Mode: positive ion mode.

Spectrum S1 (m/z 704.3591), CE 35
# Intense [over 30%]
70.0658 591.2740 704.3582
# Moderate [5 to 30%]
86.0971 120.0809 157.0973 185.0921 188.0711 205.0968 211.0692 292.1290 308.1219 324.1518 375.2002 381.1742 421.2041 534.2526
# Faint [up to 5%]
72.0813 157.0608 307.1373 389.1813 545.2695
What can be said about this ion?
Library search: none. Formula: undetermined. By mass alone: 157.0973 C7H13N2O2+, 120.0809 C8H10N+.

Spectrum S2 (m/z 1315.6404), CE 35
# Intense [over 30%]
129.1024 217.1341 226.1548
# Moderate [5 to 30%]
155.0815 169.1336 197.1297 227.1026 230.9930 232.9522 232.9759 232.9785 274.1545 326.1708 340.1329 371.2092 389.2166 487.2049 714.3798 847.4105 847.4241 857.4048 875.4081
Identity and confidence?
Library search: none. Formula: undetermined. By mass alone: 169.1336 C9H17N2O+, 155.0815 C7H11N2O2+, 129.1024 C6H13N2O+.

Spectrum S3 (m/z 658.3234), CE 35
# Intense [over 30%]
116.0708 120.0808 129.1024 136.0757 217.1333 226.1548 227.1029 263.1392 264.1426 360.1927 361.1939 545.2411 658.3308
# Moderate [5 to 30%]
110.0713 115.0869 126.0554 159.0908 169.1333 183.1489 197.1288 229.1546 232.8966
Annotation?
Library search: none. Formula: undetermined. By mass alone: 169.1333 C9H17N2O+, 136.0757 C8H10NO+, 129.1024 C6H13N2O+, 126.0554 C6H8NO2+, 120.0808 C8H10N+, 116.0708 C5H10NO2+, 115.0869 C5H11N2O+, 110.0713 C5H8N3+.

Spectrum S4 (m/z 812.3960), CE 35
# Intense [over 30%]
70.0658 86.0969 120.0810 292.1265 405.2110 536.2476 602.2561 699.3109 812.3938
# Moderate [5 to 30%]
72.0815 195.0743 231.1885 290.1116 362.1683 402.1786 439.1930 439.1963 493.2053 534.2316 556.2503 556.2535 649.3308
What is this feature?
[M+Na]+ of C41H55N7O9; a weak lead is CCC(C)C(NC(=O)C1CCCN1C(=O)CNC(=O)C1CCCN1C(=O)C(Cc1ccccc1)NC(=O)C1CCCN1C(=O)C(N)Cc1ccc(O)cc1)C(=O)O or something close to it. Estimated probability 0.58.
Annotated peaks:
  m/z 70.0658 C4H8N+
  m/z 72.0815 C4H10N+
  m/z 86.0969 C5H12N+
  m/z 120.0810 C8H10N+
  m/z 195.0743 C7H12N2NaO3+
  m/z 290.1116 C12H17N3NaO4+
  m/z 556.2503 C24H35N7NaO7+
  m/z 699.3109 C35H44N6NaO8+
  m/z 812.3938 C41H55N7NaO9+ precursor
Chance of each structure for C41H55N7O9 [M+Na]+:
  CCC(C)C(NC(=O)C1CCCN1C(=O)CNC(=O)C1CCCN1C(=O)C(Cc1ccccc1)NC(=O)C1CCCN1C(=O)C(N)Cc1ccc(O)cc1)C(=O)O 0.58
  CC(C)CC(NC(=O)C1CCCN1C(=O)CNC(=O)C1CCCN1C(=O)C(Cc1ccccc1)NC(=O)C1CCCN1C(=O)C(N)Cc1ccc(O)cc1)C(=O)O (in silico) 0.03
  other 0.39

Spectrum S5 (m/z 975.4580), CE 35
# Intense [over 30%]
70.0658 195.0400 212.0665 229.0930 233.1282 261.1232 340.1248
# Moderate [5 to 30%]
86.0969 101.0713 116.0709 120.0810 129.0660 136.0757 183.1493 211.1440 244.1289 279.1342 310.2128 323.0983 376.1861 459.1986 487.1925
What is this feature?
Tentative composition C47H63N10O13+. Estimated probability 0.86.
Annotated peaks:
  m/z 70.0658 C4H8N+
  m/z 86.0969 C5H12N+
  m/z 101.0713 C4H9N2O+
  m/z 116.0709 C5H10NO2+
  m/z 120.0810 C8H10N+
  m/z 129.0660 C5H9N2O2+
  m/z 136.0757 C8H10NO+
  m/z 183.1493 C10H19N2O+
  m/z 195.0400 C8H7N2O4+
  m/z 211.1440 C11H19N2O2+
  m/z 212.0665 C8H10N3O4+
  m/z 233.1282 C13H17N2O2+
  m/z 244.1289 C10H18N3O4+
  m/z 261.1232 C14H17N2O3+
  m/z 279.1342 C14H19N2O4+
  m/z 310.2128 C16H28N3O3+

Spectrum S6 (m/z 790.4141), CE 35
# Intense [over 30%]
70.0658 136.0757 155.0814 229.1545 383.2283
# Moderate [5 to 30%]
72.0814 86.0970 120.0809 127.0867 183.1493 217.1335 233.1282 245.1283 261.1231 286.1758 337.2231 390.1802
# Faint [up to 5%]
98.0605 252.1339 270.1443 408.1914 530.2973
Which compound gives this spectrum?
[M+H]+ of C41H55N7O9; a weak lead is CCC(C)C(NC(=O)C1CCCN1C(=O)CNC(=O)C1CCCN1C(=O)C(Cc1ccccc1)NC(=O)C1CCCN1C(=O)C(N)Cc1ccc(O)cc1)C(=O)O or something close to it. Estimated probability 0.69.
Annotated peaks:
  m/z 70.0658 C4H8N+
  m/z 72.0814 C4H10N+
  m/z 86.0970 C5H12N+
  m/z 120.0809 C8H10N+
  m/z 127.0867 C6H11N2O+
  m/z 136.0757 C8H10NO+
  m/z 155.0814 C7H11N2O2+
  m/z 183.1493 C10H19N2O+
  m/z 217.1335 C13H17N2O+
  m/z 229.1545 C11H21N2O3+
  m/z 233.1282 C13H17N2O2+
  m/z 245.1283 C14H17N2O2+
  m/z 252.1339 C12H18N3O3+
  m/z 261.1231 C14H17N2O3+
  m/z 270.1443 C12H20N3O4+
  m/z 286.1758 C13H24N3O4+
  m/z 408.1914 C23H26N3O4+
  m/z 530.2973 C27H40N5O6+
Chance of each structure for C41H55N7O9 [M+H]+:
  CCC(C)C(NC(=O)C1CCCN1C(=O)CNC(=O)C1CCCN1C(=O)C(Cc1ccccc1)NC(=O)C1CCCN1C(=O)C(N)Cc1ccc(O)cc1)C(=O)O 0.69
  CC(C)CC(NC(=O)C1CCCN1C(=O)CNC(=O)C1CCCN1C(=O)C(Cc1ccccc1)NC(=O)C1CCCN1C(=O)C(N)Cc1ccc(O)cc1)C(=O)O (in silico) 0.03
  other 0.28

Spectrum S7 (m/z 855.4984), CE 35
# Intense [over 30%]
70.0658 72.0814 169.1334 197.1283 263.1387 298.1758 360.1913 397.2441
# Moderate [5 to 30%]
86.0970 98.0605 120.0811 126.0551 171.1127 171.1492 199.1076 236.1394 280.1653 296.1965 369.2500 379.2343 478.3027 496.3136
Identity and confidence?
[M+H]+ of C43H66N8O10; a weak lead is CC(C)C(NC(=O)C(NC(=O)C1CCCN1C(=O)C(N)C(C)O)C(C)C)C(=O)NC(C(=O)N1CCCC1C(=O)N1CCCC1C(=O)NC(Cc1ccccc1)C(=O)O)C(C)C or something close to it. Class: Polypeptides. Estimated probability 0.50.
Annotated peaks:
  m/z 70.0658 C4H8N+
  m/z 72.0814 C4H10N+
  m/z 86.0970 C5H12N+
  m/z 98.0605 C5H8NO+
  m/z 120.0811 C8H10N+
  m/z 126.0551 C6H8NO2+
  m/z 169.1334 C9H17N2O+
  m/z 171.1127 C8H15N2O2+
  m/z 171.1492 C9H19N2O+
  m/z 197.1283 C10H17N2O2+
  m/z 199.1076 C9H15N2O3+
  m/z 236.1394 C12H18N3O2+
  m/z 263.1387 C14H19N2O3+
  m/z 280.1653 C14H22N3O3+
  m/z 296.1965 C15H26N3O3+
  m/z 298.1758 C14H24N3O4+
  m/z 369.2500 C18H33N4O4+
Chance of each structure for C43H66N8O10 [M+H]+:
  CC(C)C(NC(=O)C(NC(=O)C1CCCN1C(=O)C(N)C(C)O)C(C)C)C(=O)NC(C(=O)N1CCCC1C(=O)N1CCCC1C(=O)NC(Cc1ccccc1)C(=O)O)C(C)C 0.50
  other 0.50

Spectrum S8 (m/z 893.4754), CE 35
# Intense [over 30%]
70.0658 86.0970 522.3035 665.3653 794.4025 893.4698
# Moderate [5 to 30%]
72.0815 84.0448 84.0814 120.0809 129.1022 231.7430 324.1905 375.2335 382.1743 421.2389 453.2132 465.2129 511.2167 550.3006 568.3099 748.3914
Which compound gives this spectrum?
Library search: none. Formula: undetermined. By mass alone: 129.1022 C6H13N2O+, 120.0809 C8H10N+, 86.0970 C5H12N+, 84.0448 C4H6NO+.

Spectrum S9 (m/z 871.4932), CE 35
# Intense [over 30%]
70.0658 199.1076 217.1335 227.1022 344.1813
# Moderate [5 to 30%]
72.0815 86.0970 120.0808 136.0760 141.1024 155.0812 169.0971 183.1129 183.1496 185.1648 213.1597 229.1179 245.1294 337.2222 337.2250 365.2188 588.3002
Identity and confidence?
Ion C43H67N8O11+, likely [M+H]+ of C43H66N8O11; structure open. Estimated probability 0.85.
Annotated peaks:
  m/z 70.0658 C4H8N+
  m/z 72.0815 C4H10N+
  m/z 86.0970 C5H12N+
  m/z 120.0808 C8H10N+
  m/z 136.0760 C8H10NO+
  m/z 141.1024 C7H13N2O+
  m/z 155.0812 C7H11N2O2+
  m/z 169.0971 C8H13N2O2+
  m/z 183.1129 C9H15N2O2+
  m/z 183.1496 C10H19N2O+
  m/z 185.1648 C10H21N2O+
  m/z 199.1076 C9H15N2O3+
  m/z 213.1597 C11H21N2O2+
  m/z 217.1335 C13H17N2O+
  m/z 227.1022 C10H15N2O4+
  m/z 229.1179 C10H17N2O4+
  m/z 245.1294 C14H17N2O2+
  m/z 337.2222 C16H33O7+
  m/z 344.1813 C15H26N3O6+
  m/z 365.2188 C18H29N4O4+
  m/z 588.3002 C24H42N7O10+

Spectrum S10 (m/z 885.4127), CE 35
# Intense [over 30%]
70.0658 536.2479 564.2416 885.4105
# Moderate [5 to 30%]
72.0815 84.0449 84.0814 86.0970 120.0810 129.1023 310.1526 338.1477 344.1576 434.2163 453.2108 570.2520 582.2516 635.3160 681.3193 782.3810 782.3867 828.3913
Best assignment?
Ion C43H58N8NaO11+, likely [M+Na]+ of C43H58N8O11; structure open. This ion alone may not settle the call. Estimated probability 0.89.
Annotated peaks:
  m/z 70.0658 C4H8N+
  m/z 72.0815 C4H10N+
  m/z 84.0449 C4H6NO+
  m/z 84.0814 C5H10N+
  m/z 86.0970 C5H12N+
  m/z 120.0810 C8H10N+
  m/z 129.1023 C6H13N2O+
  m/z 310.1526 C16H21N3NaO2+
  m/z 338.1477 C17H21N3NaO3+
  m/z 570.2520 C23H36N7O10+
  m/z 782.3810 C37H55N6NaO11+•
  m/z 885.4105 C43H58N8NaO11+ precursor

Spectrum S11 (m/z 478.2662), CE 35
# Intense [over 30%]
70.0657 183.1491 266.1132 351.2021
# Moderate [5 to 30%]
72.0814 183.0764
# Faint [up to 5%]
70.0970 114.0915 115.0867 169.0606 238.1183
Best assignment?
Tentative composition C23H36N5O6+. Estimated probability 0.51.
Annotated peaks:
  m/z 70.0657 C4H8N+
  m/z 72.0814 C4H10N+
  m/z 183.0764 C8H11N2O3+
  m/z 183.1491 C10H19N2O+
  m/z 266.1132 C12H16N3O4+

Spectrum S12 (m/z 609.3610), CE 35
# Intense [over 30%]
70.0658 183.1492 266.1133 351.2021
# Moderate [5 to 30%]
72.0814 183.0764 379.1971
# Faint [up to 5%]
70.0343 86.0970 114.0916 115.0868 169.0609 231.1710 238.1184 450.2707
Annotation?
Ion C29H49N6O8+, likely [M+H]+ of C29H48N6O8; structure open. Estimated probability 0.73.
Annotated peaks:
  m/z 70.0658 C4H8N+
  m/z 72.0814 C4H10N+
  m/z 183.0764 C8H11N2O3+
  m/z 183.1492 C10H19N2O+
  m/z 238.1184 C11H16N3O3+
  m/z 266.1133 C12H16N3O4+
  m/z 379.1971 C18H27N4O5+

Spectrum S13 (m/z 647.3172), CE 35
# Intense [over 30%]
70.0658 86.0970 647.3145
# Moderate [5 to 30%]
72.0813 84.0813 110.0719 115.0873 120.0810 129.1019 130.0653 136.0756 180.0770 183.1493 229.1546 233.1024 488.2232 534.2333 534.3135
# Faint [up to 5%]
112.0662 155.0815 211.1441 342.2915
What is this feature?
Tentative composition C29H48KN6O8+. This ion alone may not settle the call. Estimated probability 0.78.
Annotated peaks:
  m/z 70.0658 C4H8N+
  m/z 72.0813 C4H10N+
  m/z 84.0813 C5H10N+
  m/z 86.0970 C5H12N+
  m/z 110.0719 C5H8N3+
  m/z 115.0873 C5H11N2O+
  m/z 120.0810 C8H10N+
  m/z 129.1019 C6H13N2O+
  m/z 130.0653 C9H8N+
  m/z 136.0756 C8H10NO+
  m/z 155.0815 C7H11N2O2+
  m/z 180.0770 C8H10N3O2+
  m/z 183.1493 C10H19N2O+
  m/z 211.1441 C11H19N2O2+
  m/z 233.1024 C10H17O6+
  m/z 342.2915 C22H36N3+
  m/z 534.2333 C23H37KN5O7+
  m/z 647.3145 C29H48KN6O8+ precursor

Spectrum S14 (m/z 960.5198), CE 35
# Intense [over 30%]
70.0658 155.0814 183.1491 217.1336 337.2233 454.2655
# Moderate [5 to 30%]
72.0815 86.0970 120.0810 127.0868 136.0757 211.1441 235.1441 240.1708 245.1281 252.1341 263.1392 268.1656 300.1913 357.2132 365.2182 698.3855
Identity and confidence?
Ion C49H70N9O11+, likely [M+H]+ of C49H69N9O11; structure open. Estimated probability 0.84.
Annotated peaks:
  m/z 70.0658 C4H8N+
  m/z 72.0815 C4H10N+
  m/z 86.0970 C5H12N+
  m/z 120.0810 C8H10N+
  m/z 127.0868 C6H11N2O+
  m/z 136.0757 C8H10NO+
  m/z 155.0814 C7H11N2O2+
  m/z 183.1491 C10H19N2O+
  m/z 211.1441 C11H19N2O2+
  m/z 217.1336 C13H17N2O+
  m/z 235.1441 C13H19N2O2+
  m/z 240.1708 C12H22N3O2+
  m/z 245.1281 C14H17N2O2+
  m/z 252.1341 C12H18N3O3+
  m/z 263.1392 C14H19N2O3+
  m/z 268.1656 C13H22N3O3+
  m/z 300.1913 C14H26N3O4+

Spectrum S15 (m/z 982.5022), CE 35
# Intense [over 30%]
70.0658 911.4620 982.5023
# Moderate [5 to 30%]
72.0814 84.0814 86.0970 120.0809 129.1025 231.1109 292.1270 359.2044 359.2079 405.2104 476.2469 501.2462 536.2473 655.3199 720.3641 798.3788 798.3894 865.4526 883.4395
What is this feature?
Ion C49H69N9NaO11+, likely [M+Na]+ of C49H69N9O11; structure open. This ion alone may not settle the call. Estimated probability 0.75.
Annotated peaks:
  m/z 70.0658 C4H8N+
  m/z 72.0814 C4H10N+
  m/z 84.0814 C5H10N+
  m/z 86.0970 C5H12N+
  m/z 120.0809 C8H10N+
  m/z 129.1025 C6H13N2O+
  m/z 865.4526 C48H61N6O9+
  m/z 982.5023 C49H69N9NaO11+ precursor

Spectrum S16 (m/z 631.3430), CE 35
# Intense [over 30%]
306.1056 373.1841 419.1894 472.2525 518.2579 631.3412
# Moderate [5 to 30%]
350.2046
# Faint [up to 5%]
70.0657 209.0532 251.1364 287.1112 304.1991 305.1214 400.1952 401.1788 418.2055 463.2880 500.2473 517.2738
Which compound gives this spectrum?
Ion C29H48N6NaO8+, likely [M+Na]+ of C29H48N6O8; structure open. Estimated probability 0.82.
Annotated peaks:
  m/z 401.1788 C15H25N6O7+
  m/z 472.2525 C22H35N5NaO5+
  m/z 500.2473 C23H35N5NaO6+
  m/z 518.2579 C23H37N5NaO7+
  m/z 631.3412 C29H48N6NaO8+ precursor

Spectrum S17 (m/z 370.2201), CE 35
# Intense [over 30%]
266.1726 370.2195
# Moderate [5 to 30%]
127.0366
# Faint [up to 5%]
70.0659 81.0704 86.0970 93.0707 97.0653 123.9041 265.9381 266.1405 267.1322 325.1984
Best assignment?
Tentative composition C17H33NNaO6+. Estimated probability 0.81.
Annotated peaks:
  m/z 70.0659 C4H8N+
  m/z 86.0970 C5H12N+
  m/z 127.0366 C4H8NaO3+
  m/z 266.1726 C13H25NNaO3+
  m/z 370.2195 C17H33NNaO6+ precursor

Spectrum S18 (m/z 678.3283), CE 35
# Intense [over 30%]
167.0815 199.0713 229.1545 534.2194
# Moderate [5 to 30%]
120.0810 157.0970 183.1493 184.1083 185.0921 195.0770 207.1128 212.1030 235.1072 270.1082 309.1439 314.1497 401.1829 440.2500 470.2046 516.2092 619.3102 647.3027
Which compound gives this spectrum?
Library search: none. Formula: undetermined. By mass alone: 167.0815 C8H11N2O2+, 157.0970 C7H13N2O2+, 120.0810 C8H10N+.

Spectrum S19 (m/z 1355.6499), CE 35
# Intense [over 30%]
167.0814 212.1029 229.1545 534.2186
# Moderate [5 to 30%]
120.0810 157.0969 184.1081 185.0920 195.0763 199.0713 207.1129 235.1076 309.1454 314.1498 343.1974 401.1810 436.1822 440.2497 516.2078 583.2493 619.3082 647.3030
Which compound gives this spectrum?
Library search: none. Formula: undetermined. By mass alone: 167.0814 C8H11N2O2+, 157.0969 C7H13N2O2+, 120.0810 C8H10N+.

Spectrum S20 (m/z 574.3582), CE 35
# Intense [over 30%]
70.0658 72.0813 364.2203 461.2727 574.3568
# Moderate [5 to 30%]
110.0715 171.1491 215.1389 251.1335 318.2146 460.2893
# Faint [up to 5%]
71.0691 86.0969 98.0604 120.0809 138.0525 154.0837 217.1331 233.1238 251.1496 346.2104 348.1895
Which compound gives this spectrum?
Ion C28H49N5NaO6+, likely [M+Na]+ of C28H49N5O6; structure open. Estimated probability 0.86.
Annotated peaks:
  m/z 70.0658 C4H8N+
  m/z 72.0813 C4H10N+
  m/z 86.0969 C5H12N+
  m/z 110.0715 C5H8N3+
  m/z 138.0525 C5H9NNaO2+
  m/z 154.0837 C6H13NNaO2+
  m/z 171.1491 C9H19N2O+
  m/z 215.1389 C10H19N2O3+
  m/z 217.1331 C13H17N2O+
  m/z 346.2104 C17H29N3NaO3+
  m/z 348.1895 C16H27N3NaO4+
  m/z 460.2893 C22H39N5NaO4+
  m/z 461.2727 C22H38N4NaO5+
  m/z 574.3568 C28H49N5NaO6+ precursor
Chance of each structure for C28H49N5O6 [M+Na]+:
  CCC(C)C(N)C(=O)N1CCCC1C(=O)NC(C(=O)N1CCCC1C(=O)NC(C(=O)O)C(C)CC)C(C)CC (in silico) 0.14
  CC(C)CC(N)C(=O)N1CCCC1C(=O)NC(CC(C)C)C(=O)N1CCCC1C(=O)NC(CC(C)C)C(=O)O 0.07
  other 0.79

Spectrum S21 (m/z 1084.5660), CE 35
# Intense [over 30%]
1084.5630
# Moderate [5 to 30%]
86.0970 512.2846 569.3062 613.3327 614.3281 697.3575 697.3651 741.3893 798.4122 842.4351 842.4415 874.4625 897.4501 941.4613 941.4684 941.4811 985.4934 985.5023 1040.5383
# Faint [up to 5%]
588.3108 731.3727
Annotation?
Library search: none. Formula: undetermined. By mass alone: 86.0970 C5H12N+.

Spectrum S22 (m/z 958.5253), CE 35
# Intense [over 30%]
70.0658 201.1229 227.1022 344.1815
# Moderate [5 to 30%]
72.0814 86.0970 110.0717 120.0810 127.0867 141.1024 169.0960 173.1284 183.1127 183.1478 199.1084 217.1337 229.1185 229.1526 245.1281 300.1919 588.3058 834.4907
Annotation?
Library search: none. Formula: undetermined. By mass alone: 173.1284 C8H17N2O2+, 141.1024 C7H13N2O+, 127.0867 C6H11N2O+, 120.0810 C8H10N+, 110.0717 C5H8N3+, 86.0970 C5H12N+.
